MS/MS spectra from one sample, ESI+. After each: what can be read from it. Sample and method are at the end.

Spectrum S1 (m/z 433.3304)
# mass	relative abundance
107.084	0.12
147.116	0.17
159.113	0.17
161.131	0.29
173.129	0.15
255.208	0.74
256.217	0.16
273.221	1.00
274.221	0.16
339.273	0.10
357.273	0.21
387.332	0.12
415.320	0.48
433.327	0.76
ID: The ion is C27H45O4+. This scan alone may not settle the call. RT = 321 s.
Chance of each structure for C27H44O4 [M+H]+: CC1COC(C2(O)OC3CC4C5CCC6CC(O)CCC6(C)C5CCC4(C)C3C2C)C1, p=0.20; CC1COC2(OC3CC4C5CCC6CC(O)CCC6(C)C5CCC4(C)C3C2C)C1CO, p=0.09; Barbourgenin, CC1C2C(CC3C4CCC5CC(O)CCC5(C)C4CCC32C)OC12CCC(CO)CO2, p=0.04; CC1COC2(OC3CC4C5CCC6CC(O)CCC6(C)C5CCC4(C)C3C2C)C(O)C1, p=0.03; not listed, p=0.64
Peak assignments: 107.084 C8H11+; 147.116 C11H15+; 161.131 C12H17+; 255.208 C19H27+; 256.217 C19H28+•; 273.221 C19H29O+

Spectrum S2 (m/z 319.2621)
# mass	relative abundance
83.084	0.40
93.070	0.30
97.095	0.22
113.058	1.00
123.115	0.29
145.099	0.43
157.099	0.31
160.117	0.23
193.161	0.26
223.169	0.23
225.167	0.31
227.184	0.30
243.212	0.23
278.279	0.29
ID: Best ion formula, uncertain: C21H35O2+. Much of the strong signal is not assigned to this ion. RT = 339 s

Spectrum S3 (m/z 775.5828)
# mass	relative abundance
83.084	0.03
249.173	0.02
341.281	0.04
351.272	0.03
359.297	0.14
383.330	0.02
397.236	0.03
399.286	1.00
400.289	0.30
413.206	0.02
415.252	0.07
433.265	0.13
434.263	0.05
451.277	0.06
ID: The ion is C48H80NaO6+. This scan alone may not settle the call. RT = 315 s.
Peak assignments: 341.281 C24H37O+; 451.277 C27H40NaO4+

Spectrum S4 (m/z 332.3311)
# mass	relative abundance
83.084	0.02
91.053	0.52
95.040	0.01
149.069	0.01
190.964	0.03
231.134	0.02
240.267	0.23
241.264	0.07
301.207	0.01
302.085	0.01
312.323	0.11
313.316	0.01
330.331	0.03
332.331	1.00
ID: [M]+ of C23H42N; a weak lead is Benzyl-dimethyl-tetradecylammonium, CCCCCCCCCCCCCC[N+](C)(C)Cc1ccccc1 or something close to it. This scan alone may not settle the call. RT = 327 s.
Chance of each structure: Benzyl-dimethyl-tetradecylammonium, CCCCCCCCCCCCCC[N+](C)(C)Cc1ccccc1 as [M]+, p=0.53; N-benzylhexadecan-1-amine, CCCCCCCCCCCCCCCCNCc1ccccc1 as [M+H]+, p=0.07; N-benzyl-14-methylpentadecan-1-amine, CC(C)CCCCCCCCCCCCCNCc1ccccc1 as [M+H]+, p=0.06; not listed, p=0.34
Peak assignments: 91.053 C7H7+; 240.267 C16H34N+ loss of C7H8; 332.331 C23H42N+ precursor

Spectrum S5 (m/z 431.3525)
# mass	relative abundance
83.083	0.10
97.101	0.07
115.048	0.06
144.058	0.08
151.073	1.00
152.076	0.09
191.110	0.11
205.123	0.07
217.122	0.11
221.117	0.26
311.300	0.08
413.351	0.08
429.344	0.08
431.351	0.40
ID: Best ion formula, uncertain: C28H47O3+. This scan alone may not settle the call. Much of the strong signal is not assigned to this ion. RT = 351 s

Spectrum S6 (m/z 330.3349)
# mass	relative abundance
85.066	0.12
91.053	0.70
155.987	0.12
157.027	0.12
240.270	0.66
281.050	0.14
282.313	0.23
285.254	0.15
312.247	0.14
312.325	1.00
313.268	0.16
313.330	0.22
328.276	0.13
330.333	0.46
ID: Best ion formula, uncertain: C20H44NO2+. RT = 324 s

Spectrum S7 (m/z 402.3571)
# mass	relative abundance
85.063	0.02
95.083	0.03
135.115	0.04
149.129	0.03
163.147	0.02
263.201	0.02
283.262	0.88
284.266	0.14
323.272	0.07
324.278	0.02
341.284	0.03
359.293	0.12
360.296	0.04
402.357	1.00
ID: [M]+ of C23H48NO4; a weak lead is 2-hexadecanoyloxyethyl-bis(2-hydroxyethyl)-methylazanium, CCCCCCCCCCCCCCCC(=O)OCC[N+](C)(CCO)CCO or something close to it. This scan alone may not settle the call. RT = 313 s.
Chance of each structure: 2-hexadecanoyloxyethyl-bis(2-hydroxyethyl)-methylazanium, CCCCCCCCCCCCCCCC(=O)OCC[N+](C)(CCO)CCO as [M]+, p=0.64; 2-[2-[2-(methylamino)ethoxy]ethoxy]ethyl hexadecanoate, CCCCCCCCCCCCCCCC(=O)OCCOCCOCCNC as [M+H]+, p=0.03; not listed, p=0.33
Peak assignments: 135.115 C10H15+; 283.262 C18H35O2+; 402.357 C23H48NO4+ precursor

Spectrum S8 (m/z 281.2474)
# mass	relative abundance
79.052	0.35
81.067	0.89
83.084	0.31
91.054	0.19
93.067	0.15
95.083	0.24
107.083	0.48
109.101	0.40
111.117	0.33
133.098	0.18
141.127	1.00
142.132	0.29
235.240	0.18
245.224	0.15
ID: The ion is C18H33O2+. Much of the strong signal is not assigned to this ion. RT = 342 s

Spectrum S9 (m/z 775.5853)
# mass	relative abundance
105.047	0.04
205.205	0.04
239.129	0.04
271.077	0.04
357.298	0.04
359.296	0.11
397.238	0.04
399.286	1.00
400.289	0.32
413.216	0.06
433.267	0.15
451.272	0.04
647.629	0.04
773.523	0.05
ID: Best ion formula, uncertain: C48H80NaO6+. RT = 316 s.
Peak assignments: 357.298 C21H41O4+; 433.267 C27H38NaO3+

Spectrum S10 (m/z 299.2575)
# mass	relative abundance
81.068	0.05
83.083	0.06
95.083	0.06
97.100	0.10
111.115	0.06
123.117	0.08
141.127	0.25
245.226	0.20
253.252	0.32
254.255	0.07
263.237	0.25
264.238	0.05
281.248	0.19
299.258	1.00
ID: Likely formula C18H34O3 ([M+H]+, ion C18H35O3+). This scan alone may not settle the call. RT = 340 s.
Chance of each structure for C18H34O3 [M+H]+: 10-Oxooctadecanoic acid, CCCCCCCCC(=O)CCCCCCCCC(=O)O, p=0.37; 8-oxo-octadecanoic acid, CCCCCCCCCCC(=O)CCCCCCC(=O)O, p=0.03; 11-Oxooctadecanoic acid, CCCCCCCC(=O)CCCCCCCCCC(=O)O, p=0.03; not listed, p=0.57
Peak assignments: 97.100 C7H13+; 141.127 C9H17O+; 245.226 C18H29+ loss of 3 H2O; 253.252 C17H33O+ loss of CH2O2; 263.237 C18H31O+ loss of 2 H2O; 299.258 C18H35O3+ precursor

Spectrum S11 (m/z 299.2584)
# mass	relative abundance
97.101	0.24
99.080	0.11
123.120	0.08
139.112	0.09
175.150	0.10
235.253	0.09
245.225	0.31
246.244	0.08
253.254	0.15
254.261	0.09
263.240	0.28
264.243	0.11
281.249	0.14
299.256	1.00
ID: The ion is C18H35O3+. RT = 335 s

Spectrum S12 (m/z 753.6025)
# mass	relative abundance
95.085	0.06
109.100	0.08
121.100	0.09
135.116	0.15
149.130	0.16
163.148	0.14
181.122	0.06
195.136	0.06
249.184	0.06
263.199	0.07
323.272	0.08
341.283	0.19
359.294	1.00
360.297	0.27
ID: The ion is C48H81O6+. RT = 315 s

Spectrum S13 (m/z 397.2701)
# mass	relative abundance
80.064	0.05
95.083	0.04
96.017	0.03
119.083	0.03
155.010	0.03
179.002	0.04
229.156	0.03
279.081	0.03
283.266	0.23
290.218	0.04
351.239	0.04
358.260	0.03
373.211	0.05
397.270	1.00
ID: The ion is C24H38NaO3+. Another ion of the same compound would help confirm this. RT = 322 s

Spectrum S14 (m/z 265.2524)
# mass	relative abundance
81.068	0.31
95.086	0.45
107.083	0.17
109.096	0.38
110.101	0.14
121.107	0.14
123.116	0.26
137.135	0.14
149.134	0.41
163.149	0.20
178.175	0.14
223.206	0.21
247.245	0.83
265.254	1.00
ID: Neutral losses: C3H6 to 223.206. Low-mass fragments fit 123.116 C9H15+, 95.086 C7H11+. RT = 327 s

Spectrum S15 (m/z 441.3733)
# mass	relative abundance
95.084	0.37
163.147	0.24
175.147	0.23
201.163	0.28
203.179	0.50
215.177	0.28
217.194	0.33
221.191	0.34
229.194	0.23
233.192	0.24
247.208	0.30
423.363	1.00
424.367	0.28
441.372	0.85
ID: The ion is C30H49O2+. RT = 338 s

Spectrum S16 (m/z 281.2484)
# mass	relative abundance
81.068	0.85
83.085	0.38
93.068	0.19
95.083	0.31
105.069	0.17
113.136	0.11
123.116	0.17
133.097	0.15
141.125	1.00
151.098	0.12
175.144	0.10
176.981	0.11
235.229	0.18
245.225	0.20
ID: Best ion formula, uncertain: C18H33O2+. Much of the strong signal is not assigned to this ion. RT = 343 s

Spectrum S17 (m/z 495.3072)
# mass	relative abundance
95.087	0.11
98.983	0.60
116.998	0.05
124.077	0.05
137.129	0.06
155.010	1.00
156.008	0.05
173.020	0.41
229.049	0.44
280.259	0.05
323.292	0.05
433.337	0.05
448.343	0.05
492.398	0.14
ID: Best ion formula, uncertain: C24H48O8P+. This scan alone may not settle the call. RT = 316 s

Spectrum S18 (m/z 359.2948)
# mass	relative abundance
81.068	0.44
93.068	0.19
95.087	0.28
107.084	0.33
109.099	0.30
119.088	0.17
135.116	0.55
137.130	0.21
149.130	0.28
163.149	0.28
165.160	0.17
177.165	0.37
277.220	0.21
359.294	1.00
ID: The ion is C24H39O2+. May be an in-source fragment. Much of the strong signal is not assigned to this ion. RT = 316 s

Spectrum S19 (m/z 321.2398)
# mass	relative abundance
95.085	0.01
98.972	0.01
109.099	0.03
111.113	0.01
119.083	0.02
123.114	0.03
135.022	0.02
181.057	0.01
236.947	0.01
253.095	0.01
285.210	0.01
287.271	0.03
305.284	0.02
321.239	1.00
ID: Low-mass fragments fit 95.085 C7H11+. RT = 345 s

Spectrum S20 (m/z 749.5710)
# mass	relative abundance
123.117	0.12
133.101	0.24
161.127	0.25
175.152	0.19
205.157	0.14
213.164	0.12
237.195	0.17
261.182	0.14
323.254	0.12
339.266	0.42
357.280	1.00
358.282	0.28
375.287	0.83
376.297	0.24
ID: Best ion formula, uncertain: C48H77O6+. This scan alone may not settle the call. RT = 324 s.
Peak assignments: 123.117 C9H15+; 133.101 C10H13+; 205.157 C14H21O+; 261.182 C17H25O2+; 323.254 C20H35O3+; 339.266 C24H35O+; 375.287 C24H39O3+; 376.297 C24H40O3+•

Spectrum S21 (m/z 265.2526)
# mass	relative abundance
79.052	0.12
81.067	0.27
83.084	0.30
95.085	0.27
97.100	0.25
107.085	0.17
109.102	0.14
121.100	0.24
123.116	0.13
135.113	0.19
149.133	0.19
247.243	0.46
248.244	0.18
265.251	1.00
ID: The ion is C18H33O+. This scan alone may not settle the call. RT = 329 s

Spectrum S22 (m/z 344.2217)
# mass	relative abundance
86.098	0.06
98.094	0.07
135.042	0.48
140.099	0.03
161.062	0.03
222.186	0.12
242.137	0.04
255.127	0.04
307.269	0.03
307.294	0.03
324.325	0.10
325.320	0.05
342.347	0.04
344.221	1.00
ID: The ion is C21H30NO3+. RT = 309 s

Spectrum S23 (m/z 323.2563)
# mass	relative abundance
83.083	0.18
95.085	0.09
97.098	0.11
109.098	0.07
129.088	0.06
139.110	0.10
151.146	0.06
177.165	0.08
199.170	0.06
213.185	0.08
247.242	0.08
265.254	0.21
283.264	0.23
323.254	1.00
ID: Best ion formula, uncertain: C20H35O3+. RT = 329 s

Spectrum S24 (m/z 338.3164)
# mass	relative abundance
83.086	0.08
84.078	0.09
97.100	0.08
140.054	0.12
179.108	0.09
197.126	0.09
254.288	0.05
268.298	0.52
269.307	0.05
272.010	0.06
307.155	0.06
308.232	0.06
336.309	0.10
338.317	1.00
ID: Low-mass fragments fit 97.100 C7H13+, 83.086 C6H11+. Candidate ion formulas, none certain: C20H40N3O+ 0.18. RT = 334 s

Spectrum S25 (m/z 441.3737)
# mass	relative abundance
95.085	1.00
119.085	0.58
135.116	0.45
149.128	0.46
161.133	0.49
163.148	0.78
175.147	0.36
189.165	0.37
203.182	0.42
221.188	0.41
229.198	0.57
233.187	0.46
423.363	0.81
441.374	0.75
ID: Low-mass fragments fit 135.116 C10H15+, 119.085 C9H11+, 95.085 C7H11+. RT = 337 s

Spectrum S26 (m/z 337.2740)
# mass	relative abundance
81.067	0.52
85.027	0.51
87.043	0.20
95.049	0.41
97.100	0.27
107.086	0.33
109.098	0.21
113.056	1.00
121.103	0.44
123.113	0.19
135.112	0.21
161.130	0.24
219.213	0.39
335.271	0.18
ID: Low-mass fragments fit 135.112 C5H15N2O2+, 97.100 C7H13+, 95.049 C6H7O+, 87.043 C4H7O2+, 85.027 C4H5O2+. RT = 337 s

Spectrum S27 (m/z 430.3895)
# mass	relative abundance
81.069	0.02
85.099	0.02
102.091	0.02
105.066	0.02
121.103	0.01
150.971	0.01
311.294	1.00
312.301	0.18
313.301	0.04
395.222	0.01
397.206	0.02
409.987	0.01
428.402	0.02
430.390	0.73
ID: Candidate ion formulas, none certain: C25H52NO4+ 0.70. RT = 355 s

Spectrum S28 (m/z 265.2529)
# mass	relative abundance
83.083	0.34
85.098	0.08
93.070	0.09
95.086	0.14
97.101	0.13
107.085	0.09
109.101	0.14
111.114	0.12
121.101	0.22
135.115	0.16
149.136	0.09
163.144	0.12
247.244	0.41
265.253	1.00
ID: Low-mass fragments fit 121.101 C9H13+, 109.101 C8H13+, 107.085 C8H11+, 97.101 C7H13+, 95.086 C7H11+, 93.070 C7H9+. RT = 329 s

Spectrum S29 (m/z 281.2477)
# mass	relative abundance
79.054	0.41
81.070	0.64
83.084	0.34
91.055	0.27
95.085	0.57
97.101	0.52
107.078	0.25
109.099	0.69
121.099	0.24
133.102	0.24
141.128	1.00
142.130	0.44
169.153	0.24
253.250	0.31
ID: The ion is C18H33O2+. RT = 340 s

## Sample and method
Species: Homo sapiens
MS platform: maXis
Sample: method: reverse phase C18, ESI positive, maXis II; clinical group: liver cirrhosis; material: feces; extract: methanol-water (1:1)
Title: twin study
